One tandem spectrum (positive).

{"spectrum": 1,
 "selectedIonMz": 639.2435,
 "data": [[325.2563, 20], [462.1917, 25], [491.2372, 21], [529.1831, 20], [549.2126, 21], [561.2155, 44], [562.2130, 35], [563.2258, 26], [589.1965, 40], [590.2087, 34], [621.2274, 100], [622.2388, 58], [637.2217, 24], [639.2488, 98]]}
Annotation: Likely formula C35H34N4O8 ([M+H]+, ion C35H35N4O8+). A better scan would help confirm this. (p = 0.87). Observed at 6.7 min.
Peak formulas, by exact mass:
  462.1917: C27H28NO6+ (C8H7N3O2 lost)
  491.2372: C32H31N2O3+ (C3H4N2O5 lost)
  529.1831: C31H29O8+ (C4H6N4 lost)
  549.2126: C32H29N4O5+ (C3H6O3 lost)
  561.2155: C33H29N4O5+ (C2H6O3 lost)
  562.2130: C34H30N2O6+•
  622.2388: C35H34N4O7+•
  639.2488: precursor

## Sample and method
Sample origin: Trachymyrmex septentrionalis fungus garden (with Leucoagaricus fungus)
Instrument: maXis
Health: healthy
Material: fungus garden
Setting: North Carolina (colony collection site)
Extract: dichloromethane-methanol 2:1
Latitude and longitude as deposited: 35.86 N, 78.76 W
Method: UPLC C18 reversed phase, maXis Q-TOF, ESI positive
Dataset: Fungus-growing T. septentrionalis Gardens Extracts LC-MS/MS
Keywords: Trachymyrmex septentrionalis
MassIVE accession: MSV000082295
